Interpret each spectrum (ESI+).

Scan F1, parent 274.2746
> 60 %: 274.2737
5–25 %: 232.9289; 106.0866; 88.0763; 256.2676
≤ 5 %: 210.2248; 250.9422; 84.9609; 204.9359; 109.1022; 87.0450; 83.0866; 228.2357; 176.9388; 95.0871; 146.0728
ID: Ion formula C16H36NO2+; adduct and structure open. A better scan would help confirm this. Retention time: 5.0 min.

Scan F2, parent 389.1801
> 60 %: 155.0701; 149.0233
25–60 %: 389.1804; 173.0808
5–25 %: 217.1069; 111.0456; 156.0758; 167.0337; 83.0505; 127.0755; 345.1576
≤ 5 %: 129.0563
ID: [M+H]+ of C18H28O9; best candidate, uncertain: 1,4,7,14,17-pentaoxacyclotricosane-8,13,18,23-tetrone, O=C1CCCCC(=O)OCCOC(=O)CCCCC(=O)OCCOCCO1. Retention time: 5.0 min.
Peaks: 389.1804 precursor; 345.1576 C16H25O8+ (loss of C2H4O); 217.1069 C10H17O5+; 173.0808 C8H13O4+; 167.0337 C8H7O4+; 155.0701 C8H11O3+; 149.0233 C8H5O3+; 129.0563 C6H9O3+; 127.0755 C7H11O2+; 111.0456 C6H7O2+; 83.0505 C5H7O+
Chance of each structure for C18H28O9 [M+H]+: 1,4,7,14,17-pentaoxacyclotricosane-8,13,18,23-tetrone, O=C1CCCCC(=O)OCCOC(=O)CCCCC(=O)OCCOCCO1: 0.65; not listed: 0.35

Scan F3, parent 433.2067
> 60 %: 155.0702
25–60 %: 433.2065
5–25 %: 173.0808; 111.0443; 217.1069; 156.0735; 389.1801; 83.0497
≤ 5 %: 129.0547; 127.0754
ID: [M+H]+ of C20H32O10; best candidate, uncertain: 1,4,7,14,17,20-hexaoxacyclohexacosane-8,13,21,26-tetrone, O=C1CCCCC(=O)OCCOCCOC(=O)CCCCC(=O)OCCOCCO1. Likely class: Carboxylic acids and derivatives. Retention time: 5.0 min.
Peaks: 433.2065 precursor; 389.1801 C18H29O9+ (loss of C2H4O); 217.1069 C10H17O5+; 173.0808 C8H13O4+; 155.0702 C8H11O3+; 129.0547 C6H9O3+; 127.0754 C7H11O2+; 111.0443 C6H7O2+; 83.0497 C5H7O+
Chance of each structure for C20H32O10 [M+H]+: 1,4,7,14,17,20-hexaoxacyclohexacosane-8,13,21,26-tetrone, O=C1CCCCC(=O)OCCOCCOC(=O)CCCCC(=O)OCCOCCO1: 0.67; not listed: 0.33

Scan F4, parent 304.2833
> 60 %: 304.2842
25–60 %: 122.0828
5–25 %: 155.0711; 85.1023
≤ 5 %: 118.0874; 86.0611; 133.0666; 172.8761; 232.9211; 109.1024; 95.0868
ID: Tentatively N,N-bis(2-hydroxyethyl)tridecan-1-amine oxide, CCCCCCCCCCCCC[N+]([O-])(CCO)CCO or a related isomer (C17H37NO3, [M+H]+). A better scan would help confirm this. Retention time: 5.0 min.
Peaks: 304.2842 precursor; 122.0828 C4H12NO3+; 118.0874 C5H12NO2+; 109.1024 C8H13+; 95.0868 C7H11+; 86.0611 C4H8NO+; 85.1023 C6H13+
Chance of each structure for C17H37NO3 [M+H]+: N,N-bis(2-hydroxyethyl)tridecan-1-amine oxide, CCCCCCCCCCCCC[N+]([O-])(CCO)CCO: 0.55; not listed: 0.45

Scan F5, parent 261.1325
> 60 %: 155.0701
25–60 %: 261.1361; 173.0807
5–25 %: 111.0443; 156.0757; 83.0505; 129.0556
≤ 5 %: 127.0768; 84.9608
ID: Reads as magnesium adduct ion (MgC12H19N3O2+). Retention time: 5.0 min.

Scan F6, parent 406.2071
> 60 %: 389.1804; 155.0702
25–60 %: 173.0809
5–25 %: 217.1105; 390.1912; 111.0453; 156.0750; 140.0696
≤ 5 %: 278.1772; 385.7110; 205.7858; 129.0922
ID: Tentatively 1,4,7,14,17-pentaoxacyclotricosane-8,13,18,23-tetrone, O=C1CCCCC(=O)OCCOC(=O)CCCCC(=O)OCCOCCO1 or a related isomer (C18H28O9, [M+NH4]+). Retention time: 5.0 min.
Peaks: 389.1804 C18H29O9+ (loss of NH3); 278.1772 C16H24NO3+; 173.0809 C8H13O4+; 155.0702 C8H11O3+; 129.0922 C7H13O2+; 111.0453 C6H7O2+
Chance of each structure for C18H28O9 [M+NH4]+: 1,4,7,14,17-pentaoxacyclotricosane-8,13,18,23-tetrone, O=C1CCCCC(=O)OCCOC(=O)CCCCC(=O)OCCOCCO1: 0.38; not listed: 0.62

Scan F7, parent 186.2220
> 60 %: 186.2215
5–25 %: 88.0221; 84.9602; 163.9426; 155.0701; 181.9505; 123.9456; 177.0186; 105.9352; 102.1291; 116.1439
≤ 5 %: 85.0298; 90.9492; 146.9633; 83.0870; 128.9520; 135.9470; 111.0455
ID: Ion formula probably C12H28N+. Possibly formed in the source. Retention time: 5.1 min.

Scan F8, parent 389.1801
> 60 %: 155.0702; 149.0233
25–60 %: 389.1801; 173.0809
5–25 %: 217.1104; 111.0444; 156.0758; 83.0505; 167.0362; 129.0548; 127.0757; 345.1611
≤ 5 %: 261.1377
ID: [M+H]+ of C18H28O9; best candidate, uncertain: 1,4,7,14,17-pentaoxacyclotricosane-8,13,18,23-tetrone, O=C1CCCCC(=O)OCCOC(=O)CCCCC(=O)OCCOCCO1. Retention time: 5.1 min.
Peaks: 389.1801 precursor; 173.0809 C8H13O4+; 167.0362 C8H7O4+; 155.0702 C8H11O3+; 149.0233 C8H5O3+; 129.0548 C6H9O3+; 127.0757 C7H11O2+; 111.0444 C6H7O2+; 83.0505 C5H7O+
Chance of each structure for C18H28O9 [M+H]+: 1,4,7,14,17-pentaoxacyclotricosane-8,13,18,23-tetrone, O=C1CCCCC(=O)OCCOC(=O)CCCCC(=O)OCCOCCO1: 0.65; not listed: 0.35

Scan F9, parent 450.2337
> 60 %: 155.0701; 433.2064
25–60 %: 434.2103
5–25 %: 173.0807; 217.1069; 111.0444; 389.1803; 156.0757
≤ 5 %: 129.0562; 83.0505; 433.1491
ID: Likely 1,4,7,14,17,20-hexaoxacyclohexacosane-8,13,21,26-tetrone, O=C1CCCCC(=O)OCCOCCOC(=O)CCCCC(=O)OCCOCCO1 (C20H32O10, [M+NH4]+). Retention time: 5.1 min.
Peaks: 433.2064 C20H33O10+ (loss of NH3); 389.1803 C18H29O9+ (loss of C2H7NO); 217.1069 C10H17O5+; 173.0807 C8H13O4+; 155.0701 C8H11O3+; 129.0562 C6H9O3+; 111.0444 C6H7O2+; 83.0505 C5H7O+
Chance of each structure for C20H32O10 [M+NH4]+: 1,4,7,14,17,20-hexaoxacyclohexacosane-8,13,21,26-tetrone, O=C1CCCCC(=O)OCCOCCOC(=O)CCCCC(=O)OCCOCCO1: 0.74; not listed: 0.26

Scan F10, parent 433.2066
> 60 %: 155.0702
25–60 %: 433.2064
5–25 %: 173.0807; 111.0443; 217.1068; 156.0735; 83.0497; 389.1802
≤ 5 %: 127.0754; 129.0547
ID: [M+H]+ of C20H32O10; best candidate, uncertain: 1,4,7,14,17,20-hexaoxacyclohexacosane-8,13,21,26-tetrone, O=C1CCCCC(=O)OCCOCCOC(=O)CCCCC(=O)OCCOCCO1. Retention time: 5.1 min.
Peaks: 433.2064 precursor; 389.1802 C18H29O9+ (loss of C2H4O); 217.1068 C10H17O5+; 173.0807 C8H13O4+; 155.0702 C8H11O3+; 129.0547 C6H9O3+; 127.0754 C7H11O2+; 111.0443 C6H7O2+; 83.0497 C5H7O+
Chance of each structure for C20H32O10 [M+H]+: 1,4,7,14,17,20-hexaoxacyclohexacosane-8,13,21,26-tetrone, O=C1CCCCC(=O)OCCOCCOC(=O)CCCCC(=O)OCCOCCO1: 0.67; not listed: 0.33

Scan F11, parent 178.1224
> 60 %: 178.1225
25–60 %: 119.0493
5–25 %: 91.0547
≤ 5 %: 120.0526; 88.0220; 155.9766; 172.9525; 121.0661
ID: Ion formula C11H16NO+; adduct and structure open. A better scan would help confirm this. Retention time: 5.1 min.
Peaks: 178.1225 precursor; 121.0661 C8H9O+ (loss of C3H7N); 119.0493 C8H7O+ (loss of C3H9N); 91.0547 C7H7+ (loss of C4H9NO)

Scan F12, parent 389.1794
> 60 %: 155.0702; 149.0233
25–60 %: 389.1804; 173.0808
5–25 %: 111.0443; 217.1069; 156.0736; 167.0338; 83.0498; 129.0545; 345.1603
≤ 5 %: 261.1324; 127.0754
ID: [M+H]+ of C18H28O9; best candidate, uncertain: 1,4,7,14,17-pentaoxacyclotricosane-8,13,18,23-tetrone, O=C1CCCCC(=O)OCCOC(=O)CCCCC(=O)OCCOCCO1. Retention time: 5.2 min.
Peaks: 389.1804 precursor; 261.1324 C12H21O6+; 217.1069 C10H17O5+; 173.0808 C8H13O4+; 167.0338 C8H7O4+; 155.0702 C8H11O3+; 149.0233 C8H5O3+; 129.0545 C6H9O3+; 127.0754 C7H11O2+; 111.0443 C6H7O2+; 83.0498 C5H7O+
Chance of each structure for C18H28O9 [M+H]+: 1,4,7,14,17-pentaoxacyclotricosane-8,13,18,23-tetrone, O=C1CCCCC(=O)OCCOC(=O)CCCCC(=O)OCCOCCO1: 0.65; not listed: 0.35

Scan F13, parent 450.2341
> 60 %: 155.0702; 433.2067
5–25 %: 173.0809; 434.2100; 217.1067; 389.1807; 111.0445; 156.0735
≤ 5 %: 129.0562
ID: Likely 1,4,7,14,17,20-hexaoxacyclohexacosane-8,13,21,26-tetrone, O=C1CCCCC(=O)OCCOCCOC(=O)CCCCC(=O)OCCOCCO1 (C20H32O10, [M+NH4]+). Retention time: 5.2 min.
Peaks: 433.2067 C20H33O10+ (loss of NH3); 389.1807 C18H29O9+ (loss of C2H7NO); 217.1067 C10H17O5+; 173.0809 C8H13O4+; 155.0702 C8H11O3+; 129.0562 C6H9O3+; 111.0445 C6H7O2+
Chance of each structure for C20H32O10 [M+NH4]+: 1,4,7,14,17,20-hexaoxacyclohexacosane-8,13,21,26-tetrone, O=C1CCCCC(=O)OCCOCCOC(=O)CCCCC(=O)OCCOCCO1: 0.74; not listed: 0.26

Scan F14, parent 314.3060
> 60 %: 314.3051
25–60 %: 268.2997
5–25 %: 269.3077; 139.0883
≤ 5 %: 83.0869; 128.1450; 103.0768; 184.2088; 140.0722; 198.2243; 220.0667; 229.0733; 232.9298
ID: Likely formula C19H39NO2 ([M+H]+, ion C19H40NO2+). A better scan would help confirm this. Retention time: 5.2 min.
Peaks: 314.3051 precursor; 268.2997 C18H38N+ (loss of CH2O2); 198.2243 C13H28N+; 184.2088 C12H26N+; 128.1450 C8H18N+; 103.0768 C5H11O2+; 83.0869 C6H11+
Chance of each structure for C19H39NO2 [M+H]+: CCCCCCCCCCCC(NCCCCCC)C(=O)O (in silico): 0.11; not listed: 0.89

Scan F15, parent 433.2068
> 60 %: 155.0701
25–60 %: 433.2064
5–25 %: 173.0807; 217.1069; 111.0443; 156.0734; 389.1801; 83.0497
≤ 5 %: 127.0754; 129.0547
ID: [M+H]+ of C20H32O10; best candidate, uncertain: 1,4,7,14,17,20-hexaoxacyclohexacosane-8,13,21,26-tetrone, O=C1CCCCC(=O)OCCOCCOC(=O)CCCCC(=O)OCCOCCO1. Retention time: 5.2 min.
Peaks: 433.2064 precursor; 389.1801 C18H29O9+ (loss of C2H4O); 217.1069 C10H17O5+; 173.0807 C8H13O4+; 155.0701 C8H11O3+; 129.0547 C6H9O3+; 127.0754 C7H11O2+; 111.0443 C6H7O2+; 83.0497 C5H7O+
Chance of each structure for C20H32O10 [M+H]+: 1,4,7,14,17,20-hexaoxacyclohexacosane-8,13,21,26-tetrone, O=C1CCCCC(=O)OCCOCCOC(=O)CCCCC(=O)OCCOCCO1: 0.67; not listed: 0.33

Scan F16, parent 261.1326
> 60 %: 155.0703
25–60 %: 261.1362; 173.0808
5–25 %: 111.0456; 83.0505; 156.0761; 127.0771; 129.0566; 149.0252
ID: Reads as magnesium adduct ion (MgC12H19N3O2+). Retention time: 5.2 min.

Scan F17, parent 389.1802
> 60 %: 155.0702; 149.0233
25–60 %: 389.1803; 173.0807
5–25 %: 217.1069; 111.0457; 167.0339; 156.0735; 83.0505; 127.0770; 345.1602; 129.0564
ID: [M+H]+ of C18H28O9; best candidate, uncertain: 1,4,7,14,17-pentaoxacyclotricosane-8,13,18,23-tetrone, O=C1CCCCC(=O)OCCOC(=O)CCCCC(=O)OCCOCCO1. Retention time: 5.3 min.
Peaks: 389.1803 precursor; 217.1069 C10H17O5+; 173.0807 C8H13O4+; 167.0339 C8H7O4+; 155.0702 C8H11O3+; 149.0233 C8H5O3+; 129.0564 C6H9O3+; 127.0770 C7H11O2+; 111.0457 C6H7O2+; 83.0505 C5H7O+
Chance of each structure for C18H28O9 [M+H]+: 1,4,7,14,17-pentaoxacyclotricosane-8,13,18,23-tetrone, O=C1CCCCC(=O)OCCOC(=O)CCCCC(=O)OCCOCCO1: 0.65; not listed: 0.35

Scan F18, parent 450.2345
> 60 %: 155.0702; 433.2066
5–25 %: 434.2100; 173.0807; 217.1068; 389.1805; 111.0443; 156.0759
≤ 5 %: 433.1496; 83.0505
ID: Likely 1,4,7,14,17,20-hexaoxacyclohexacosane-8,13,21,26-tetrone, O=C1CCCCC(=O)OCCOCCOC(=O)CCCCC(=O)OCCOCCO1 (C20H32O10, [M+NH4]+). Likely class: Carboxylic acids and derivatives. Retention time: 5.3 min.
Peaks: 433.2066 C20H33O10+ (loss of NH3); 389.1805 C18H29O9+ (loss of C2H7NO); 217.1068 C10H17O5+; 173.0807 C8H13O4+; 155.0702 C8H11O3+; 111.0443 C6H7O2+; 83.0505 C5H7O+
Chance of each structure for C20H32O10 [M+NH4]+: 1,4,7,14,17,20-hexaoxacyclohexacosane-8,13,21,26-tetrone, O=C1CCCCC(=O)OCCOCCOC(=O)CCCCC(=O)OCCOCCO1: 0.74; not listed: 0.26

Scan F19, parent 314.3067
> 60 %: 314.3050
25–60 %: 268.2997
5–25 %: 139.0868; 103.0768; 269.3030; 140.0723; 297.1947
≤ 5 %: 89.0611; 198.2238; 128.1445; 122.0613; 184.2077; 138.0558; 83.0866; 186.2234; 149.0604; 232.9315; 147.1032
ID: Likely formula C19H39NO2 ([M+H]+, ion C19H40NO2+). A better scan would help confirm this. Retention time: 5.3 min.
Peaks: 314.3050 precursor; 268.2997 C18H38N+ (loss of CH2O2); 198.2238 C13H28N+; 186.2234 C12H28N+; 184.2077 C12H26N+; 128.1445 C8H18N+; 103.0768 C5H11O2+; 83.0866 C6H11+
Chance of each structure for C19H39NO2 [M+H]+: CCCCCCCCCCCC(NCCCCCC)C(=O)O (in silico): 0.11; not listed: 0.89

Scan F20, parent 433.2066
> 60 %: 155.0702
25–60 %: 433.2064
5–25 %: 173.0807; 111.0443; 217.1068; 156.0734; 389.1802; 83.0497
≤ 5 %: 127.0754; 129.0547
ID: [M+H]+ of C20H32O10; best candidate, uncertain: 1,4,7,14,17,20-hexaoxacyclohexacosane-8,13,21,26-tetrone, O=C1CCCCC(=O)OCCOCCOC(=O)CCCCC(=O)OCCOCCO1. Retention time: 5.3 min.
Peaks: 433.2064 precursor; 389.1802 C18H29O9+ (loss of C2H4O); 217.1068 C10H17O5+; 173.0807 C8H13O4+; 155.0702 C8H11O3+; 129.0547 C6H9O3+; 127.0754 C7H11O2+; 111.0443 C6H7O2+; 83.0497 C5H7O+
Chance of each structure for C20H32O10 [M+H]+: 1,4,7,14,17,20-hexaoxacyclohexacosane-8,13,21,26-tetrone, O=C1CCCCC(=O)OCCOCCOC(=O)CCCCC(=O)OCCOCCO1: 0.67; not listed: 0.33

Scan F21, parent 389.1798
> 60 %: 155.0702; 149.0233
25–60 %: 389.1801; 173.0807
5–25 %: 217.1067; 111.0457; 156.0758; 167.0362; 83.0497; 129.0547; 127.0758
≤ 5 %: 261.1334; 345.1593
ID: [M+H]+ of C18H28O9; best candidate, uncertain: 1,4,7,14,17-pentaoxacyclotricosane-8,13,18,23-tetrone, O=C1CCCCC(=O)OCCOC(=O)CCCCC(=O)OCCOCCO1. Retention time: 5.4 min.
Peaks: 389.1801 precursor; 345.1593 C16H25O8+ (loss of C2H4O); 261.1334 C12H21O6+; 217.1067 C10H17O5+; 173.0807 C8H13O4+; 167.0362 C8H7O4+; 155.0702 C8H11O3+; 149.0233 C8H5O3+; 129.0547 C6H9O3+; 127.0758 C7H11O2+; 111.0457 C6H7O2+; 83.0497 C5H7O+
Chance of each structure for C18H28O9 [M+H]+: 1,4,7,14,17-pentaoxacyclotricosane-8,13,18,23-tetrone, O=C1CCCCC(=O)OCCOC(=O)CCCCC(=O)OCCOCCO1: 0.65; not listed: 0.35

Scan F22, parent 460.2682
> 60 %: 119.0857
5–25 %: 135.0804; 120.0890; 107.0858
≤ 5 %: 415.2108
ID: Ion formula probably C26H38NO6+. A better scan would help confirm this. Retention time: 5.4 min.
Peaks: 415.2108 C24H31O6+ (loss of C2H7N); 135.0804 C9H11O+; 119.0857 C9H11+; 107.0858 C8H11+

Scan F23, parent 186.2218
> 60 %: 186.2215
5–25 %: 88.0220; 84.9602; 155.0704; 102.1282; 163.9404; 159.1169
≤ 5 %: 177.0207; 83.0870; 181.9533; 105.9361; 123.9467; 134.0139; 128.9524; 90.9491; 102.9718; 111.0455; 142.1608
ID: Ion formula C12H28N+; adduct and structure open. Possibly formed in the source. Retention time: 5.4 min.

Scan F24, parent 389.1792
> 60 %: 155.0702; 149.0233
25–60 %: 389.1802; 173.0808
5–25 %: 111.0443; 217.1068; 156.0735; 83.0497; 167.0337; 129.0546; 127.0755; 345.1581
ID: [M+H]+ of C18H28O9; best candidate, uncertain: 1,4,7,14,17-pentaoxacyclotricosane-8,13,18,23-tetrone, O=C1CCCCC(=O)OCCOC(=O)CCCCC(=O)OCCOCCO1. Retention time: 5.4 min.
Peaks: 389.1802 precursor; 345.1581 C16H25O8+ (loss of C2H4O); 217.1068 C10H17O5+; 173.0808 C8H13O4+; 167.0337 C8H7O4+; 155.0702 C8H11O3+; 149.0233 C8H5O3+; 129.0546 C6H9O3+; 127.0755 C7H11O2+; 111.0443 C6H7O2+; 83.0497 C5H7O+
Chance of each structure for C18H28O9 [M+H]+: 1,4,7,14,17-pentaoxacyclotricosane-8,13,18,23-tetrone, O=C1CCCCC(=O)OCCOC(=O)CCCCC(=O)OCCOCCO1: 0.65; not listed: 0.35

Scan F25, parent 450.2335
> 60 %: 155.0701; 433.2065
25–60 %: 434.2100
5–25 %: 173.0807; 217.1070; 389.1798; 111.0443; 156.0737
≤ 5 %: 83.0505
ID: Likely 1,4,7,14,17,20-hexaoxacyclohexacosane-8,13,21,26-tetrone, O=C1CCCCC(=O)OCCOCCOC(=O)CCCCC(=O)OCCOCCO1 (C20H32O10, [M+NH4]+). Retention time: 5.4 min.
Peaks: 433.2065 C20H33O10+ (loss of NH3); 389.1798 C18H29O9+ (loss of C2H7NO); 217.1070 C10H17O5+; 173.0807 C8H13O4+; 155.0701 C8H11O3+; 111.0443 C6H7O2+; 83.0505 C5H7O+
Chance of each structure for C20H32O10 [M+NH4]+: 1,4,7,14,17,20-hexaoxacyclohexacosane-8,13,21,26-tetrone, O=C1CCCCC(=O)OCCOCCOC(=O)CCCCC(=O)OCCOCCO1: 0.74; not listed: 0.26

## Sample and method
Sample origin: Homo sapiens
Instrument: Q Exactive
Study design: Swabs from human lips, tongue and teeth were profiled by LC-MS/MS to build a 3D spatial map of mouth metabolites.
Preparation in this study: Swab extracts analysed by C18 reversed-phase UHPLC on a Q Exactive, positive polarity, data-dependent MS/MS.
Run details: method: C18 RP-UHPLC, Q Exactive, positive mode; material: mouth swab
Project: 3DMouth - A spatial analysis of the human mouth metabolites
